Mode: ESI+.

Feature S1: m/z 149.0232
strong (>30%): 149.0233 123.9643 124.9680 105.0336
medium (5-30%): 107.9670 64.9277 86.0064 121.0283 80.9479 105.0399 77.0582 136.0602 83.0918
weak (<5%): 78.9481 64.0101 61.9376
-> Tentative composition C8H5O3+. Possibly formed in the source. tR 507 s.

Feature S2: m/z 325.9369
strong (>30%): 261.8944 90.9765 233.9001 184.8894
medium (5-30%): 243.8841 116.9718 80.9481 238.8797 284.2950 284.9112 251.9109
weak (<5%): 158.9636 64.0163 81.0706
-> Reads as inorganic or metal-containing ion. tR 508 s.

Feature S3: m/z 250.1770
strong (>30%): 250.1779 [C13H25NNaO2+ precursor]
medium (5-30%): 59.0496 [C3H7O+ (loss of C10H18NNaO)] 81.0701 [C6H9+ (loss of C7H16NNaO2)] 87.0442 [C4H7O2+ (loss of C9H18NNa)] 112.0758 [C6H10NO+ (loss of C7H15NaO)] 107.9671 80.9481 57.0702 [C4H9+ (loss of C9H16NNaO2)]
weak (<5%): 60.9012
-> C13H25NNaO2+; most likely C13H25NO2 as [M+Na]+. No structure assigned. Another ion of the same compound would help confirm this. tR 486 s.

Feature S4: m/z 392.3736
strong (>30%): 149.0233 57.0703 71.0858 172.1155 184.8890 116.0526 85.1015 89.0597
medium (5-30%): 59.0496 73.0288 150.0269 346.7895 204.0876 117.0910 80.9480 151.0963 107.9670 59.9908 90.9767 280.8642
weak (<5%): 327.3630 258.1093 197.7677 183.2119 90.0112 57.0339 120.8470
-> Not annotated. tR 512 s.

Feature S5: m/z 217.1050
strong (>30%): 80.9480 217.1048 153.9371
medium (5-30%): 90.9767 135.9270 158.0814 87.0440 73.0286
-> Reads as inorganic or metal-containing ion. tR 497 s.

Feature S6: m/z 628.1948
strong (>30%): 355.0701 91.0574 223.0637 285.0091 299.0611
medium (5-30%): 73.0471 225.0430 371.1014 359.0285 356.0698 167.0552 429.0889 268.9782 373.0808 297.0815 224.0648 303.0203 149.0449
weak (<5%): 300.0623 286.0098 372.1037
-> Reads as siloxane background ion. tR 522 s.

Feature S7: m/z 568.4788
strong (>30%): 89.0598 133.0861
medium (5-30%): 71.0857 [C5H11+] 57.0703 [C4H9+] 85.1009 [C6H13+] 184.8890 80.9481 73.0649 [C4H9O+] 90.9768 403.1555 522.6181 177.1126
weak (<5%): 59.0495 [C3H7O+] 83.0854 [C6H11+] 67.9073
-> [M+NH4]+ of C30H62O8; a weak lead is CCCCCCCCCCCCCCCCOCCOCCOCCOCCOCCOCCOCCO or something close to it. Class: Organooxygen compounds. tR 505 s.
Chance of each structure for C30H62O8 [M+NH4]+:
CCCCCCCCCCCCCCCCOCCOCCOCCOCCOCCOCCOCCO (0.64)
something else (0.36)

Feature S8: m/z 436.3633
strong (>30%): 89.0597 73.0286 [C3H5O2+] 195.1228 [C8H19O5+] 133.0860 71.0858 [C5H11+]
medium (5-30%): 57.0703 [C4H9+] 391.3418 [C22H47O5+ (loss of CH3NO)] 151.0964 [C6H15O4+] 85.1013 [C6H13+] 107.9668 107.0702 [C4H11O3+] 184.8886 418.3493 [C23H48NO5+ (loss of H2O)] 177.1126
weak (<5%): 310.2303 312.9235 420.2742
-> C23H50NO6+; most likely C23H46O6 as [M+NH4]+. No structure assigned. Class: Carboxylic acids and derivatives. tR 499 s.
Chance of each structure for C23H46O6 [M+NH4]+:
CCCCCCCCCCCCCCOCCOCCOCCOCCOC=O (in silico) (0.21)
something else (0.79)

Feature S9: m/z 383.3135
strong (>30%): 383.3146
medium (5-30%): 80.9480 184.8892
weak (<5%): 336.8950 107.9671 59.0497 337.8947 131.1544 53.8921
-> No annotation. tR 490 s.

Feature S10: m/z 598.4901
strong (>30%): 89.0597 133.0859
medium (5-30%): 57.0704 [C4H9+] 90.9769 71.0859 [C5H11+] 85.1013 [C6H13+] 523.6561 493.3720 80.9482 177.1116 398.9008 293.1865 380.8286
-> [M+NH4]+ of C31H64O9; a weak lead is CCCCCCCCCCCCCCCOCCOCCOCCOCCOCCOCCOCCOCCO or something close to it. tR 484 s.
Chance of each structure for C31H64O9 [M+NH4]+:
CCCCCCCCCCCCCCCOCCOCCOCCOCCOCCOCCOCCOCCO (0.60)
something else (0.40)

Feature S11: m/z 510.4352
strong (>30%): 89.0597 133.0857
medium (5-30%): 71.0858 [C5H11+] 57.0704 [C4H9+] 177.1119 85.1013 [C6H13+] 90.9767 80.9478
weak (<5%): 73.0286 [C3H5O2+] 83.0853 [C6H11+] 493.4093 [C27H57O7+ (loss of NH3)] 239.1458
-> [M+NH4]+ of C27H56O7; a weak lead is CCCCCCCCCCCCCCCOCCOCCOCCOCCOCCOCCO or something close to it. tR 486 s.
Chance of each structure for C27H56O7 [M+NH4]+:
CCCCCCCCCCCCCCCOCCOCCOCCOCCOCCOCCO (0.64)
something else (0.36)

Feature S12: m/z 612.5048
strong (>30%): 89.0598 133.0862 57.0703 [C4H9+]
medium (5-30%): 85.1012 [C6H13+] 71.0859 [C5H11+] 177.1120 73.0289 [C3H5O2+] 111.9097 92.8741 73.9716
-> [M+NH4]+ of C32H66O9; a weak lead is CCCCCCCCCCCCCCCCOCCOCCOCCOCCOCCOCCOCCOCCO or something close to it. tR 504 s.
Chance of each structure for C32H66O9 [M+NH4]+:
CCCCCCCCCCCCCCCCOCCOCCOCCOCCOCCOCCOCCOCCO (0.68)
something else (0.32)

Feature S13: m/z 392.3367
strong (>30%): 73.0286 [C3H5O2+] 149.0233 172.1152 57.0703 [C4H9+] 116.0528 89.0596 151.0967 [C6H15O4+]
medium (5-30%): 71.0857 [C5H11+] 184.8891 85.1012 [C6H13+] 133.0860 204.0874 90.9766 150.0267 59.9907 167.0338
-> C21H46NO5+; most likely C21H42O5 as [M+NH4]+. No structure assigned. tR 503 s.
Chance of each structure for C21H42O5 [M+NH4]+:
CCCCCCCCCCCCCCOCCOCCOCCOC=O (in silico) (0.17)
something else (0.83)

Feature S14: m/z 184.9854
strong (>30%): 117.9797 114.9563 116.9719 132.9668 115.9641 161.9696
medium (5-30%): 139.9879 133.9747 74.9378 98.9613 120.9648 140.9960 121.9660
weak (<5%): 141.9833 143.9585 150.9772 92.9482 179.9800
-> Reads as inorganic or metal-containing ion. tR 507 s.

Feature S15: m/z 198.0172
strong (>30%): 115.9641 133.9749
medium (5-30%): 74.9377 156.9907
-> Reads as inorganic or metal-containing ion. tR 482 s.

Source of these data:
Acquired on: Q Exactive
Run type: blank
Method: C18 RP-UHPLC, positive mode, Q Exactive
Data set: FOOD Project - Baby Formula
